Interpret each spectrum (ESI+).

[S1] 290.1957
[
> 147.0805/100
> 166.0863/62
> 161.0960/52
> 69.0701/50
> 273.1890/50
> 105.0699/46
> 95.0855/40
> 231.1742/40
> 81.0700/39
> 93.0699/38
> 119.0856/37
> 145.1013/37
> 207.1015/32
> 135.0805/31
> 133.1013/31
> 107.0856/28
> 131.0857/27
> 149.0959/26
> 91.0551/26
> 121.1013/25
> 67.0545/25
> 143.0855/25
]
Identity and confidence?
Likely formula C14H24O5 ([M+NH4]+, ion C14H28NO5+). This scan alone may not settle the call. Estimated probability 0.84. Retention time: 186 s.
Fragment ions: m/z 67.0545 C5H7+; m/z 69.0701 C5H9+; m/z 81.0700 C6H9+; m/z 91.0551 C7H7+; m/z 93.0699 C7H9+; m/z 95.0855 C7H11+; m/z 105.0699 C8H9+; m/z 107.0856 C8H11+; m/z 119.0856 C9H11+; m/z 121.1013 C9H13+; m/z 131.0857 C10H11+; m/z 133.1013 C10H13+; m/z 135.0805 C9H11O+; m/z 143.0855 C11H11+; m/z 145.1013 C11H13+; m/z 147.0805 C10H11O+; m/z 149.0959 C10H13O+; m/z 161.0960 C11H13O+

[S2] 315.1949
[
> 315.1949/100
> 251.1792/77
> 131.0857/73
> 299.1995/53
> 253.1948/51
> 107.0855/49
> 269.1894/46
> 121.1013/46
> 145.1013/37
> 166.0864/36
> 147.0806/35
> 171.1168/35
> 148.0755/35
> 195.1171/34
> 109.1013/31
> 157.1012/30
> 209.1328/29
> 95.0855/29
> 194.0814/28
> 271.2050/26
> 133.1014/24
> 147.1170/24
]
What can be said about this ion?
Precursor loses CO2 to 271.2050, CH2O2 to 269.1894, CH2O2 + H2O to 251.1792. Fragments with one fitting formula: 171.1168 C13H15+, 157.1012 C12H13+, 147.1170 C11H15+, 145.1013 C11H13+, 133.1014 C10H13+, 131.0857 C10H11+, 121.1013 C9H13+, 109.1013 C8H13+, 107.0855 C8H11+, 95.0855 C7H11+. No formula scored well. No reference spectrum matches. Retention time: 185 s.

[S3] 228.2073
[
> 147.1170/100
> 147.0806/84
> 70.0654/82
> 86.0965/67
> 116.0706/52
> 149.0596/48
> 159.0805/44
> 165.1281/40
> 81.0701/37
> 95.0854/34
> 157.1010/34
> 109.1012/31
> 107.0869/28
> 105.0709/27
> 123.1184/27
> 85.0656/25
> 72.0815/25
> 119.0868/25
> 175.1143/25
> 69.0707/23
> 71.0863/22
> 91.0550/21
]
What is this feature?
Fragments with one fitting formula: 109.1012 C8H13+, 95.0854 C7H11+, 86.0965 C5H12N+, 85.0656 C5H9O+, 81.0701 C6H9+, 72.0815 C4H10N+, 71.0863 C5H11+, 70.0654 C4H8N+, 69.0707 C5H9+. Commonly read as 86.0965 (leucine or isoleucine immonium), 70.0654 (proline immonium), though other structures fit. No formula scored well. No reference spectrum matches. Retention time: 180 s.

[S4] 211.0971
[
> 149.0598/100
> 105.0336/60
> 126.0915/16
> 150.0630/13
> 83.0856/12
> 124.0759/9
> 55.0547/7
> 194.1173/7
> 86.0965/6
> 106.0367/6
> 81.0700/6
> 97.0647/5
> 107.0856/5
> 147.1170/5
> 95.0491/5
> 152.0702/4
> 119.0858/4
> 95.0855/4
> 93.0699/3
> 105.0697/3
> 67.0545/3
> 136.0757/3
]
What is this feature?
Likely 2-(2-Hydroxyethoxy)ethyl benzoate, O=C(OCCOCCO)c1ccccc1 (C11H14O4, [M+H]+). Estimated probability 0.70. Retention time: 181 s.
Possible structures for C11H14O4 [M+H]+ (probability): 2-(2-Hydroxyethoxy)ethyl benzoate, O=C(OCCOCCO)c1ccccc1, p=0.70; something else, p=0.30
Fragment ions: m/z 55.0547 C4H7+; m/z 81.0700 C6H9+; m/z 83.0856 C6H11+; m/z 95.0491 C6H7O+; m/z 97.0647 C6H9O+; m/z 105.0336 C7H5O+ benzoyl; m/z 107.0856 C8H11+; m/z 119.0858 C9H11+ (loss of C2H4O4); m/z 149.0598 C9H9O2+ (loss of C2H6O2)

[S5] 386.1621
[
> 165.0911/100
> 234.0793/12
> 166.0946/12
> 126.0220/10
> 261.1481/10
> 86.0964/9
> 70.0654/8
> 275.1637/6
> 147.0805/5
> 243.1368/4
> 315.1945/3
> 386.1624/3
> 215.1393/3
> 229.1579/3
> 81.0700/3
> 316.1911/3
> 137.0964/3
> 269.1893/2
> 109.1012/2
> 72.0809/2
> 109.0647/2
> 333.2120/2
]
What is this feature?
Tentatively alpha-CEHC taurine, Cc1c(C)c2c(c(C)c1O)CCC(C)(CCC(=O)NCCS(=O)(=O)O)O2 (C18H27NO6S, [M+H]+). Likely class: Benzopyrans. Estimated probability 0.67. Retention time: 182 s.
Possible structures for C18H27NO6S [M+H]+ (probability): alpha-CEHC taurine, Cc1c(C)c2c(c(C)c1O)CCC(C)(CCC(=O)NCCS(=O)(=O)O)O2, p=0.67; something else, p=0.33
Fragment ions: m/z 70.0654 C4H8N+; m/z 86.0964 C5H12N+; m/z 126.0220 C2H8NO3S+; m/z 147.0805 C10H11O+; m/z 165.0911 C10H13O2+; m/z 234.0793 C9H16NO4S+; m/z 261.1481 C16H21O3+; m/z 275.1637 C17H23O3+; m/z 386.1624 C18H28NO6S+ precursor

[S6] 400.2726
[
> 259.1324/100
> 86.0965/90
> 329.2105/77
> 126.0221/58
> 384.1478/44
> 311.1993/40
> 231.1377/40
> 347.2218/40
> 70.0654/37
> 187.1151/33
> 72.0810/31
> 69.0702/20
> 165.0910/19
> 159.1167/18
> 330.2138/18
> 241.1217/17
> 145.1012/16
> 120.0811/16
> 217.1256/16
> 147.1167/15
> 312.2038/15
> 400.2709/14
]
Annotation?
Fragments with one fitting formula: 159.1167 C12H15+, 147.1167 C11H15+, 145.1012 C11H13+, 120.0811 C8H10N+, 86.0965 C5H12N+, 72.0810 C4H10N+, 70.0654 C4H8N+, 69.0702 C5H9+. Commonly read as 120.0811 (phenylalanine immonium), 86.0965 (leucine or isoleucine immonium), 70.0654 (proline immonium), though other structures fit. No formula scored well. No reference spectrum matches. Retention time: 179 s.

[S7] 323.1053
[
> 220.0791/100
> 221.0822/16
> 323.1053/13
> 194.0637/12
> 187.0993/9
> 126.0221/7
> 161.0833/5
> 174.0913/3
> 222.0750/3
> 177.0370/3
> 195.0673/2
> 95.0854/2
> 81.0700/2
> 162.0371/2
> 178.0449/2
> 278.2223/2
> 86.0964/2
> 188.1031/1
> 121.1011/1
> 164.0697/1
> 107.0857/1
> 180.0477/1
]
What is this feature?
Precursor loses C5H7NO3 to 194.0637. Candidate ion formulas, none certain: C15H19N2O4S+ (score 0.52, explains 94%). If right, neutral C15H18N2O4S, [M+H]+. If C15H19N2O4S+: assigned ions: 220.0791 C12H14NOS+, 194.0637 C10H12NOS+, 126.0221 C2H8NO3S+. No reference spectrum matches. Retention time: 184 s.

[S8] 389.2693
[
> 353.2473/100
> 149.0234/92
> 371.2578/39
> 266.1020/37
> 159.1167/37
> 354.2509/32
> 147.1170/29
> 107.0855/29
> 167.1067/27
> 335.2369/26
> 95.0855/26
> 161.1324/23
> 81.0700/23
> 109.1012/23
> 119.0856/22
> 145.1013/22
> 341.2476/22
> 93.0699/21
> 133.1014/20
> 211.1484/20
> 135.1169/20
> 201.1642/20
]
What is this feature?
Precursor loses H2O to 371.2578, 2 H2O to 353.2473, 3 H2O to 335.2369. Fragments with one fitting formula: 161.1324 C12H17+, 159.1167 C12H15+, 147.1170 C11H15+, 145.1013 C11H13+, 135.1169 C10H15+, 133.1014 C10H13+, 119.0856 C9H11+, 109.1012 C8H13+, 107.0855 C8H11+, 95.0855 C7H11+, 93.0699 C7H9+, 81.0700 C6H9+. No formula scored well. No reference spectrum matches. Retention time: 187 s.

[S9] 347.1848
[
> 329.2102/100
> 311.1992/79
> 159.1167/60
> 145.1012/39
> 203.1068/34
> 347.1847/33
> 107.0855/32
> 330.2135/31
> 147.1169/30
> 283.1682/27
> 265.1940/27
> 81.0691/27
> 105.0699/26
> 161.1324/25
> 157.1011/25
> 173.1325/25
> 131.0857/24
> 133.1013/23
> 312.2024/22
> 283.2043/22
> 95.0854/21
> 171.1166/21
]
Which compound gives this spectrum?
The ion is C20H27O5+. Estimated probability 0.94. Retention time: 179 s.
Fragment ions: m/z 81.0691 C6H9+; m/z 95.0854 C7H11+; m/z 105.0699 C8H9+; m/z 107.0855 C8H11+; m/z 131.0857 C10H11+; m/z 133.1013 C10H13+; m/z 145.1012 C11H13+; m/z 147.1169 C11H15+; m/z 157.1011 C12H13+; m/z 159.1167 C12H15+; m/z 161.1324 C12H17+; m/z 171.1166 C13H15+; m/z 173.1325 C13H17+; m/z 203.1068 C13H15O2+; m/z 283.1682 C19H23O2+ (loss of CH2O2 + H2O); m/z 347.1847 C20H27O5+ precursor

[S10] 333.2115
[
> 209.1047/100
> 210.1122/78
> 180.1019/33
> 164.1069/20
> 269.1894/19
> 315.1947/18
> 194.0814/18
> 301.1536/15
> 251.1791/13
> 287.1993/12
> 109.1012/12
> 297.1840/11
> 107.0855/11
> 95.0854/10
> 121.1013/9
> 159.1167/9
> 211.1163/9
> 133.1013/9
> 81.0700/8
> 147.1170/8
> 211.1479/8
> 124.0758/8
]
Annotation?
Fragments with one fitting formula: 147.1170 C11H15+, 133.1013 C10H13+, 121.1013 C9H13+, 109.1012 C8H13+, 107.0855 C8H11+, 95.0854 C7H11+, 81.0700 C6H9+. No formula scored well. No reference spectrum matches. Retention time: 180 s.

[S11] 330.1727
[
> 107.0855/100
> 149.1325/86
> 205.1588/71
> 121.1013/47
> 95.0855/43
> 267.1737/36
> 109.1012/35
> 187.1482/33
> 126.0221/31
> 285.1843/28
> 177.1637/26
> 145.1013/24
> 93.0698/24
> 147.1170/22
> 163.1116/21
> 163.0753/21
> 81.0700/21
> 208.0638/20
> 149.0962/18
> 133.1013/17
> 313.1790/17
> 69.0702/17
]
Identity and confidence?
Best ion formula, uncertain: C16H28NO4S+. This scan alone may not settle the call. Estimated probability 0.77. Retention time: 184 s.
Fragment ions: m/z 69.0702 C5H9+; m/z 81.0700 C6H9+; m/z 93.0698 C7H9+; m/z 95.0855 C7H11+; m/z 107.0855 C8H11+; m/z 109.1012 C8H13+; m/z 121.1013 C9H13+; m/z 126.0221 C2H8NO3S+; m/z 133.1013 C10H13+; m/z 145.1013 C11H13+; m/z 147.1170 C11H15+; m/z 149.0962 C10H13O+; m/z 149.1325 C11H17+; m/z 163.0753 C10H11O2+; m/z 163.1116 C11H15O+; m/z 177.1637 C13H21+; m/z 187.1482 C14H19+; m/z 205.1588 C14H21O+; m/z 208.0638 C7H14NO4S+

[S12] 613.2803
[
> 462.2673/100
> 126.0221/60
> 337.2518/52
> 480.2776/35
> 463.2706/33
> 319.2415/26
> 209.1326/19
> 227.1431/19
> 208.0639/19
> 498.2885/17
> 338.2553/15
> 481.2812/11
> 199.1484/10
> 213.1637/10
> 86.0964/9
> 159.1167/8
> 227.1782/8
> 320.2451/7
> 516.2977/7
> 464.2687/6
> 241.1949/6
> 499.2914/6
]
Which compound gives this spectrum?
Tentatively 3-Sulfocholyltaurine, CC(CCC(=O)NCCS(=O)(=O)O)C1CCC2C3C(O)CC4CC(OS(=O)(=O)O)CCC4(C)C3CC(O)C12C or a related isomer (C26H45NO10S2, [M+NH4]+). Estimated probability 0.52. Retention time: 184 s.
Possible structures for C26H45NO10S2 [M+NH4]+ (probability): 3-Sulfocholyltaurine, CC(CCC(=O)NCCS(=O)(=O)O)C1CCC2C3C(O)CC4CC(OS(=O)(=O)O)CCC4(C)C3CC(O)C12C, p=0.28; CC(CCC(=O)NCCS(=O)(=O)O)C1CCC2C3C(OS(=O)(=O)O)CC4CC(O)CCC4(C)C3CC(O)C12C, p=0.14; CC(CCC(=O)NCCS(=O)(=O)O)C1CCC2C3C(O)CC4CC(O)CCC4(C)C3CC(OS(=O)(=O)O)C12C (in silico), p=0.03; something else, p=0.55
Fragment ions: m/z 86.0964 C5H12N+; m/z 126.0221 C2H8NO3S+; m/z 159.1167 C12H15+; m/z 199.1484 C15H19+; m/z 208.0639 C7H14NO4S+; m/z 213.1637 C16H21+; m/z 227.1431 C16H19O+; m/z 227.1782 C17H23+; m/z 241.1949 C18H25+; m/z 462.2673 C22H40NO9+; m/z 464.2687 C22H42NO7S+; m/z 480.2776 C22H42NO10+; m/z 498.2885 C23H48NO6S2+; m/z 516.2977 C26H46NO7S+ (loss of H3NO3S)

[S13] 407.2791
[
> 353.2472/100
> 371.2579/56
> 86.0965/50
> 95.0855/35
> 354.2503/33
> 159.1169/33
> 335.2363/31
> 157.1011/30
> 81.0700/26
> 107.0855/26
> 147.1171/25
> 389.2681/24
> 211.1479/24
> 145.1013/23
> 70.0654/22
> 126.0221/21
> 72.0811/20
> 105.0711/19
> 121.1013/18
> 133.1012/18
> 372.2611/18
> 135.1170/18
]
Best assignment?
Precursor loses H2O to 389.2681, 2 H2O to 371.2579, 3 H2O to 353.2472. Fragments with one fitting formula: 159.1169 C12H15+, 157.1011 C12H13+, 147.1171 C11H15+, 145.1013 C11H13+, 135.1170 C10H15+, 133.1012 C10H13+, 121.1013 C9H13+, 107.0855 C8H11+, 95.0855 C7H11+, 86.0965 C5H12N+, 81.0700 C6H9+, 72.0811 C4H10N+, 70.0654 C4H8N+. Commonly read as 86.0965 (leucine or isoleucine immonium), 70.0654 (proline immonium), though other structures fit. No formula scored well. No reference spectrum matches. Retention time: 188 s.

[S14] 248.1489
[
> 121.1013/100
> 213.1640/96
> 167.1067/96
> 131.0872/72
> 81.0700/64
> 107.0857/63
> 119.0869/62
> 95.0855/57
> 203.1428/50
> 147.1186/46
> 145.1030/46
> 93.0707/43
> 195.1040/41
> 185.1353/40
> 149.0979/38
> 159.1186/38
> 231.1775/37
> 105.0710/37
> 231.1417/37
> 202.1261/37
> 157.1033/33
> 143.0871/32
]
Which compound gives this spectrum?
The ion is C11H22NO5+. This scan alone may not settle the call. Some main peaks are unassigned, so the spectrum may be mixed. Retention time: 188 s.

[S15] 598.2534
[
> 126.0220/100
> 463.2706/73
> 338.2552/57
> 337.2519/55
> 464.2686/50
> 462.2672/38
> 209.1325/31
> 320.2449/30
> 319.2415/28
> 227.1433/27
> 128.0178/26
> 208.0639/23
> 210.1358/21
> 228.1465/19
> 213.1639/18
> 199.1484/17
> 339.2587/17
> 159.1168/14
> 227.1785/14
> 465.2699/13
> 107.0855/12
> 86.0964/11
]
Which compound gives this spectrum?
Fragments with one fitting formula: 159.1168 C12H15+, 107.0855 C8H11+, 86.0964 C5H12N+. No formula scored well. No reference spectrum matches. Retention time: 187 s.

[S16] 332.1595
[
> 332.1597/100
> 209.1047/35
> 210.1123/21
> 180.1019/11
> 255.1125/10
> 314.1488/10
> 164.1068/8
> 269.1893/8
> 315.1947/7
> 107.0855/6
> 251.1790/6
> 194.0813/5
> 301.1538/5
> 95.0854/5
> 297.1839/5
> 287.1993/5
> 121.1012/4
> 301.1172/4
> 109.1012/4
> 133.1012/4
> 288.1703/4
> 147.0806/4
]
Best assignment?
Likely formula C17H21N3O4 ([M+H]+, ion C17H22N3O4+). This scan alone may not settle the call. Estimated probability 0.76. Retention time: 182 s.
Possible structures for C17H18N2O4 [M+NH4]+ (probability): DMCM, CCc1c(C(=O)OC)ncc2[nH]c3cc(OC)c(OC)cc3c12, p=0.15; something else, p=0.85
Fragment ions: m/z 95.0854 C7H11+; m/z 107.0855 C8H11+; m/z 109.1012 C8H13+; m/z 121.1012 C9H13+; m/z 133.1012 C10H13+; m/z 147.0806 C10H11O+; m/z 164.1068 C10H14NO+; m/z 180.1019 C10H14NO2+; m/z 194.0813 C10H12NO3+; m/z 209.1047 C11H15NO3+•; m/z 210.1123 C11H16NO3+; m/z 255.1125 C15H15N2O2+ (loss of C2H7NO2); m/z 288.1703 C16H22N3O2+ (loss of CO2); m/z 301.1172 C16H17N2O4+ (loss of CH5N); m/z 314.1488 C17H20N3O3+ (loss of H2O); m/z 332.1597 C17H22N3O4+ precursor

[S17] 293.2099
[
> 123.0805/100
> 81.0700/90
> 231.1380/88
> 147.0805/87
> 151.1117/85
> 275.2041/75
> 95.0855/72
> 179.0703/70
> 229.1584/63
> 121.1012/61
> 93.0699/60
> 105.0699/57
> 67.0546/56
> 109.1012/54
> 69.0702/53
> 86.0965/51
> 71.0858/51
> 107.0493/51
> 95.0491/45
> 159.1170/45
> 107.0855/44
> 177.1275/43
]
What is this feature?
Fragments with one fitting formula: 159.1170 C12H15+, 121.1012 C9H13+, 109.1012 C8H13+, 107.0855 C8H11+, 105.0699 C8H9+, 95.0855 C7H11+, 93.0699 C7H9+, 86.0965 C5H12N+, 81.0700 C6H9+, 71.0858 C5H11+, 69.0702 C5H9+, 67.0546 C5H7+. Commonly read as 86.0965 (leucine or isoleucine immonium), though other structures fit. No formula scored well. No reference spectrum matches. Retention time: 186 s.

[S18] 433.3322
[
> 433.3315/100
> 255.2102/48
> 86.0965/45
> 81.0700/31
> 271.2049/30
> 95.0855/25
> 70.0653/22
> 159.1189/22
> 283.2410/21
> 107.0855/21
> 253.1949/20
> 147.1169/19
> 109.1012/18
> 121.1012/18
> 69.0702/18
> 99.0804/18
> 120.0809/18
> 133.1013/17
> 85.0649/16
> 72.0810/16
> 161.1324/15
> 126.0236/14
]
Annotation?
Fragments with one fitting formula: 161.1324 C12H17+, 147.1169 C11H15+, 133.1013 C10H13+, 121.1012 C9H13+, 120.0809 C8H10N+, 109.1012 C8H13+, 107.0855 C8H11+, 95.0855 C7H11+, 86.0965 C5H12N+, 81.0700 C6H9+, 72.0810 C4H10N+, 70.0653 C4H8N+, 69.0702 C5H9+. Commonly read as 120.0809 (phenylalanine immonium), 86.0965 (leucine or isoleucine immonium), 70.0653 (proline immonium), though other structures fit. No formula scored well. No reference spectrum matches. Retention time: 182 s.

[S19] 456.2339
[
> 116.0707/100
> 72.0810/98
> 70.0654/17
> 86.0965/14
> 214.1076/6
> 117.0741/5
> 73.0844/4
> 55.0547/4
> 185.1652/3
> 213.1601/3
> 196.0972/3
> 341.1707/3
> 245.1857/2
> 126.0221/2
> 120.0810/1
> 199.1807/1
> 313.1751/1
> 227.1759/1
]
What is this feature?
Fragments with one fitting formula: 116.0707 C5H10NO2+, 86.0965 C5H12N+, 72.0810 C4H10N+, 70.0654 C4H8N+. Commonly read as 70.0654 (proline immonium), though other structures fit. Candidate ion formulas, none certain: C21H34N3O8+ (score 0.25, explains 91%). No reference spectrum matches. Retention time: 184 s.

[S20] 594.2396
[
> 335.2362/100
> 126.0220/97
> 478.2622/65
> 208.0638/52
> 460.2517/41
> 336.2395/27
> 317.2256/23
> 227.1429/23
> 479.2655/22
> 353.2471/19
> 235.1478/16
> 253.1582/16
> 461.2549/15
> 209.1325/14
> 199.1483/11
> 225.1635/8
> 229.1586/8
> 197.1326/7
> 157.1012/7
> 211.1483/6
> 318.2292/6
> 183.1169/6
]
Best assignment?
Likely formula C26H43NO10S2 ([M+H]+, ion C26H44NO10S2+). Estimated probability 0.75. Retention time: 181 s.
Fragment ions: m/z 126.0220 C2H8NO3S+; m/z 157.1012 C12H13+; m/z 183.1169 C14H15+; m/z 197.1326 C15H17+; m/z 199.1483 C15H19+; m/z 208.0638 C7H14NO4S+; m/z 209.1325 C16H17+; m/z 211.1483 C16H19+; m/z 225.1635 C17H21+; m/z 227.1429 C16H19O+; m/z 229.1586 C16H21O+; m/z 235.1478 C18H19+; m/z 253.1582 C18H21O+; m/z 317.2256 C24H29+; m/z 335.2362 C24H31O+; m/z 353.2471 C24H33O2+; m/z 460.2517 C22H38NO9+; m/z 478.2622 C22H40NO10+

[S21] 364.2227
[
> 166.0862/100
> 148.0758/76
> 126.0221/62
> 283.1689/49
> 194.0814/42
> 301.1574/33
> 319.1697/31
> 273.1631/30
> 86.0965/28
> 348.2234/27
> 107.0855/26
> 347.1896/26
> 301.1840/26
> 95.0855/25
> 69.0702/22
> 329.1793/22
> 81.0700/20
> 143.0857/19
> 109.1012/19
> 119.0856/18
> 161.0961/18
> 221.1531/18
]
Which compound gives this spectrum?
Likely calcium adduct ion: CaC16H38NO3S+. Estimated probability 0.51. Retention time: 183 s.

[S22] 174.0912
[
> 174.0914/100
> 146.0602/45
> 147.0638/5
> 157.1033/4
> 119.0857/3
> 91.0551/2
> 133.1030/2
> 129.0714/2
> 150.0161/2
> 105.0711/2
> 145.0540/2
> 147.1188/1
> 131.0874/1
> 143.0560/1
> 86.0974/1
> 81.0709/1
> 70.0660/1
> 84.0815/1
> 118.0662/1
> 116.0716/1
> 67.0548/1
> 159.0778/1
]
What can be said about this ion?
Likely formula C11H11NO ([M+H]+, ion C11H12NO+). Estimated probability 0.86. Retention time: 178 s.
Fragment ions: m/z 91.0551 C7H7+ (loss of C4H5NO); m/z 119.0857 C9H11+ (loss of C2HNO); m/z 146.0602 C9H8NO+ (loss of C2H4); m/z 174.0914 C11H12NO+ precursor

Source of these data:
Organism or sample type: Mus musculus
Mass spectrometer: Q-Exactive
Study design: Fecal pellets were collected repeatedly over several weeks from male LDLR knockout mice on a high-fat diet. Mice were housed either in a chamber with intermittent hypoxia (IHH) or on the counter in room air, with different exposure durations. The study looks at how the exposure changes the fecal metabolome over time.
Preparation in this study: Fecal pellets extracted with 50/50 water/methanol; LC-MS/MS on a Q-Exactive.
Time: collection 3
Dose: 6 weeks
Extract: 50/50 water/methanol
Cage: 8
Setting: On counter
Treatment: room air control
Medium: high-fat diet
Latitude and longitude as deposited: 32.84 N, 117.26 W
Material: feces
Genotype: LDLR knockout
Study: Mouse Fecal Metabolites
